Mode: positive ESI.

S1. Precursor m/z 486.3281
strong (>30%): 143.1070 [C8H15O2+]
medium (5-30%): 89.0593 [C4H9O2+] 133.0863 144.1101 469.3023 [C22H45O10+] 470.3034 486.3293 [precursor]
weak (<5%): 177.1079 231.1757 275.1854 400.9366 427.2278 484.2745 484.7815
Identity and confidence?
Tentative composition C22H48NO10+. Another ion of the same compound would help confirm this. Confidence 0.78. Elutes at 4.2 min.

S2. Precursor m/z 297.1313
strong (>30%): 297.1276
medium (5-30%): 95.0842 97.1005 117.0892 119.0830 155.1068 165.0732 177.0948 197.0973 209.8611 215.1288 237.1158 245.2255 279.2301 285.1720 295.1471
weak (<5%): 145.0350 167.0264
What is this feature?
By mass alone: 155.1068 C9H15O2+, 97.1005 C7H13+. No confident formula. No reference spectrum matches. Elutes at 4.2 min.

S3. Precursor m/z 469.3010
strong (>30%): 143.1060 [C8H15O2+]
medium (5-30%): 85.0637 [C5H9O+] 97.1040 98.9750 133.0905 134.0844 213.1480 [C12H21O3+] 274.1048 291.0119 291.1273 331.1544 333.1880 358.1014 402.8884 406.2690 416.2522 451.2389 467.2030
Annotation?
Tentative composition C22H45O10+. Confidence 0.60. Elutes at 4.2 min.
Candidates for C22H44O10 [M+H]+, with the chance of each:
- CCC(C)(C)C(=O)OCCOCCOCCOCCOCCOCCOCCOCCO (7%)
- CCCCCC(=O)OCCOCCOCCOCCOCCOCCOCCOCCO (3%)
- other (90%)

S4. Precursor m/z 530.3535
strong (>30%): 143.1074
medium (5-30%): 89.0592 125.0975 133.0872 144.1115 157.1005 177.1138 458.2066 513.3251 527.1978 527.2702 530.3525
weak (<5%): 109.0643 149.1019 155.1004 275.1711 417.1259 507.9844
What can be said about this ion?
Composition C24H52NO11+; not identified further. A better scan would help confirm this. Elutes at 4.3 min.

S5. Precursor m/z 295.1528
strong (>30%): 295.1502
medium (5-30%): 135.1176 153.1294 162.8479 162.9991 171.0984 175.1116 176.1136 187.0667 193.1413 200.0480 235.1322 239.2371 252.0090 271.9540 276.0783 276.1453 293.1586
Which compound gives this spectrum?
Tentative composition C14H24NaO5+. A better scan would help confirm this. Elutes at 4.3 min.

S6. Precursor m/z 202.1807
strong (>30%): 174.1850 [C10H24NO+] 202.1812 [precursor]
medium (5-30%): 156.1783 184.1694 [C11H22NO+]
weak (<5%): 84.0801 [C5H10N+] 90.0533 131.0042 132.9744 168.0949 174.1228 174.1449 175.1896 177.9797 185.1777 187.0946 190.0867 199.0449
Annotation?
Ion C11H24NO2+, likely [M+H]+ of C11H23NO2; structure open. A better scan would help confirm this. Confidence 0.80. Elutes at 4.3 min.

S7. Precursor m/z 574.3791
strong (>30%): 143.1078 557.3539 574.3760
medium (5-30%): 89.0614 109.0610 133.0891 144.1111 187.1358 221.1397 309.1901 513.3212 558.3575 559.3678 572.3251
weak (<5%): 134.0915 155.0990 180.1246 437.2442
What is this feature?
Composition C26H56NO12+; not identified further. A better scan would help confirm this. Elutes at 4.3 min.

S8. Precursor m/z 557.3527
strong (>30%): 143.1070 [C8H15O2+]
medium (5-30%): 89.0590 [C4H9O2+] 117.0929 133.0857 144.1060 177.1131 214.1555 243.1610 319.2179 415.0022 521.3141 554.2712 557.3593
weak (<5%): 179.1450 205.0180 [C3H9O10+] 324.1603 355.1110 501.0380
Best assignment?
Ion C26H53O12+, likely [M+H]+ of C26H52O12; structure open. Confidence 0.77. Elutes at 4.3 min.

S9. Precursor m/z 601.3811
strong (>30%): 143.1072 [C8H15O2+]
medium (5-30%): 123.1184 133.0848 144.1098 177.1135 221.1367 [C10H21O5+] 275.1784 [C21H23+] 601.3839 [precursor]
weak (<5%): 107.0703 134.0985 166.0951 184.8676 210.0988 265.1447 323.8519 351.1812 381.2668 443.9419
What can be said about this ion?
Tentative composition C28H57O13+. Confidence 0.62. Elutes at 4.3 min.
Candidates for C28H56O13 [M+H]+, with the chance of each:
- CCC(C)(C)C(=O)OCCOCCOCCOCCOCCOCCOCCOCCOCCOCCOCCO (14%)
- other (86%)

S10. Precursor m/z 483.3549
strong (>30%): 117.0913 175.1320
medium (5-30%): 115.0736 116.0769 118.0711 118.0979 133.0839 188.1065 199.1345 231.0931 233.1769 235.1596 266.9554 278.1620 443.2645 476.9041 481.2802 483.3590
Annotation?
Likely PPG (8), CC(O)COC(C)COC(C)COC(C)COC(C)COC(C)COC(C)COC(C)CO (C24H50O9, [M+H]+). Elutes at 4.4 min.

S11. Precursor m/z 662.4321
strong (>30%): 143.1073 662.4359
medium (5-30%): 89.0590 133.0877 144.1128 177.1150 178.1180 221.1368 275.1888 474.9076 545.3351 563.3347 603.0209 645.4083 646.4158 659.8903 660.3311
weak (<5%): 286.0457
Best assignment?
By mass alone: 143.1073 C8H15O2+, 89.0590 C4H9O2+. No confident formula. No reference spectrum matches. Elutes at 4.4 min.

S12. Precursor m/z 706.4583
strong (>30%): 143.1065 [C8H15O2+] 706.4604 [precursor]
medium (5-30%): 133.0875 144.1066 177.1122 [C8H17O4+] 188.1390 275.1928 349.1658 381.2084 689.4296 [C32H65O15+] 703.2186 704.2224 704.3925
weak (<5%): 95.0756 127.1114 [C8H15O+] 259.1429 527.2516 702.9619
Best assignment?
Tentative composition C32H68NO15+. Confidence 0.72. Elutes at 4.4 min.

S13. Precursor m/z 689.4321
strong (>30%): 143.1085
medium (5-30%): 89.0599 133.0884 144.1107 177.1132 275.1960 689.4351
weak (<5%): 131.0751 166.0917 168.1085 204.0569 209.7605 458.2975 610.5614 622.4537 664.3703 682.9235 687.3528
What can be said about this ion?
Tentative composition C32H65O15+. Another ion of the same compound would help confirm this. Much of the strong signal is not assigned to this ion. Elutes at 4.4 min.

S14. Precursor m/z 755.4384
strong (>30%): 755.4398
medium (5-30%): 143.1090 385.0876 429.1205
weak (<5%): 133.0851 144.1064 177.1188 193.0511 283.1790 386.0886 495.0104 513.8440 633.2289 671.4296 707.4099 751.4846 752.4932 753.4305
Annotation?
Tentative composition C34H68NaO16+. Another ion of the same compound would help confirm this. Elutes at 4.4 min.

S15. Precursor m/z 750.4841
strong (>30%): 143.1070 [C8H15O2+] 750.4874 [precursor]
medium (5-30%): 89.0598 [C4H9O2+] 101.0963 [C6H13O+] 107.0648 140.1854 155.0573 179.0678 375.2414 387.1588 420.0895 437.2314 549.0414 572.2773 733.4482 739.1627 747.2532 748.4256
Best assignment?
Ion C34H72NO16+, likely [M+NH4]+ of C34H68O16; structure open. A better scan would help confirm this. Confidence 0.83. Elutes at 4.4 min.
Candidates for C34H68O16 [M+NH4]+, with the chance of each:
- CCCCCC(=O)OCCOCCOCCOCCOCCOCCOCCOCCOCCOCCOCCOCCOCCOCCO (in silico) (16%)
- other (84%)

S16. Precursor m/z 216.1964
strong (>30%): 174.1858 [C10H24NO+] 216.1965 [precursor]
medium (5-30%): 87.0435 [C4H7O2+] 151.9420 175.1968 198.1833
weak (<5%): 107.0847 121.0994 133.9311 141.0678 149.0092 154.9927 156.1750 161.1325 165.0734 170.9902 174.9520 188.2020
What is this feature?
Ion C12H26NO2+, likely [M+H]+ of C12H25NO2; structure open. A better scan would help confirm this. Confidence 0.90. Elutes at 4.4 min.

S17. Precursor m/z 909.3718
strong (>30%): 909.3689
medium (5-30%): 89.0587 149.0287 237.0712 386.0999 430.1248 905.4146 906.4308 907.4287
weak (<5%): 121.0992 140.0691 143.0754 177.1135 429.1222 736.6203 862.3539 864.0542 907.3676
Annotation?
By mass alone: 89.0587 C4H9O2+. Commonly read as 89.0587 (polyethylene glycol unit), though other structures fit. No confident formula. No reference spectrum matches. Elutes at 4.5 min.

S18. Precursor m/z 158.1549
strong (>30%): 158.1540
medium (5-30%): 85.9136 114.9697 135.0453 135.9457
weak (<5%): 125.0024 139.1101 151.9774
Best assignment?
Tentative composition C9H20NO+. A better scan would help confirm this. Elutes at 4.5 min.

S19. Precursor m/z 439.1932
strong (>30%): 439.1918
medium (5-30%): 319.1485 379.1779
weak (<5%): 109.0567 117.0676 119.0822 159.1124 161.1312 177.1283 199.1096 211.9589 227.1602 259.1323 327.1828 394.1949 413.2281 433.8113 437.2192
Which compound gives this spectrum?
Tentative composition C20H32NaO9+. A better scan would help confirm this. Elutes at 4.5 min.

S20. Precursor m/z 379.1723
strong (>30%): 319.1509 [C16H24NaO5+] 379.1747 [precursor]
medium (5-30%): 121.0992 177.1281 [C12H17O+] 237.1517 301.1650 [C15H25O6+]
weak (<5%): 121.0658 131.0854 [C10H11+] 133.9664 149.1315 [C11H17+] 245.9741 259.1246 262.9791 295.2959 300.1955 320.1617 321.1682 331.1472
What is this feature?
Tentative composition C18H28NaO7+. Confidence 0.60. Elutes at 4.5 min.

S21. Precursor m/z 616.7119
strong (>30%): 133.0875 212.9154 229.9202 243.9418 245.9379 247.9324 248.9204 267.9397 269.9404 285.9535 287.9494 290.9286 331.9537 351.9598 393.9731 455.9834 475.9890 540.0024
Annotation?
Likely inorganic or metal-containing ion. Confidence 0.80. Elutes at 4.5 min.

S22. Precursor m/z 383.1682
strong (>30%): 383.1679 [precursor]
medium (5-30%): 121.1006 [C9H13+] 323.1447 [C15H24NaO6+] 381.1859
weak (<5%): 79.0550 [C6H7+] 87.0353 91.0533 [C7H7+] 135.0775 [C7H12NaO+] 221.1228 263.1240 [C13H20NaO4+] 277.2136 320.1361 320.2107 321.1701 321.9402 324.1516 339.1053 [C14H20NaO8+] 346.1125
What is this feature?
Ion C17H28NaO8+, likely [M+Na]+ of C17H28O8; structure open. Likely class: Carboxylic acids and derivatives. Confidence 0.91. Elutes at 4.5 min.
Candidates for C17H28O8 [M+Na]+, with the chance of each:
- 4,6,8-triacetyloxynonan-2-yl acetate, CC(=O)OC(C)CC(CC(CC(C)OC(C)=O)OC(C)=O)OC(C)=O (30%)
- [5-acetyloxy-3,3-bis(2-acetyloxyethyl)pentyl] acetate, CC(=O)OCCC(CCOC(C)=O)(CCOC(C)=O)CCOC(C)=O (20%)
- [(2R,3R,4R,5S)-3,4,5-triacetyloxynonan-2-yl] acetate, CCCCC(OC(C)=O)C(OC(C)=O)C(OC(C)=O)C(C)OC(C)=O (7%)
- [(2S,3S,4R)-2,3,4-triacetyloxynonyl] acetate, CCCCCC(OC(C)=O)C(OC(C)=O)C(COC(C)=O)OC(C)=O (4%)
- other (39%)

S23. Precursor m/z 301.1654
strong (>30%): 121.1001 [C9H13+]
medium (5-30%): 79.0548 [C6H7+] 81.0702 [C6H9+] 93.0733 95.0889 109.0998 116.9886 122.1034 133.0953 171.0028 201.0798 215.1633 [C12H23O3+] 239.1610 241.1478 261.1411 262.0277 283.1699 299.1564
What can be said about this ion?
Ion C15H25O6+, likely [M+H]+ of C15H24O6; structure open. A better scan would help confirm this. Confidence 0.75. Elutes at 4.6 min.

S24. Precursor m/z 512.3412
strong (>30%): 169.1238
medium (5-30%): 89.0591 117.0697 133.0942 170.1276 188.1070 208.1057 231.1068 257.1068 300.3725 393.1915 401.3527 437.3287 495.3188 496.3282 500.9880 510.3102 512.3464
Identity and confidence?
By mass alone: 117.0697 C9H9+, 89.0591 C4H9O2+. No confident formula. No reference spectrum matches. Elutes at 4.6 min.

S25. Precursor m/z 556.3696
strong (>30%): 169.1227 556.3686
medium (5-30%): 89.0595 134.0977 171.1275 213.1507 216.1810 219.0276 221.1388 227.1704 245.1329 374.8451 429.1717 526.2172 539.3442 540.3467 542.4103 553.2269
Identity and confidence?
Precursor loses NH3 to 539.3442. By mass alone: 169.1227 C10H17O2+, 89.0595 C4H9O2+. No confident formula. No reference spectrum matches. Elutes at 4.6 min.

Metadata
Organism: Homo sapiens
MS platform: maXis
Study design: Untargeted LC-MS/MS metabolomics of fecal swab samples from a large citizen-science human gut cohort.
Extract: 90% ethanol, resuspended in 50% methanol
Clinical group: unhealthy (not otherwise specified)
Material: feces
Project: AmericanGut3K dataset
Repository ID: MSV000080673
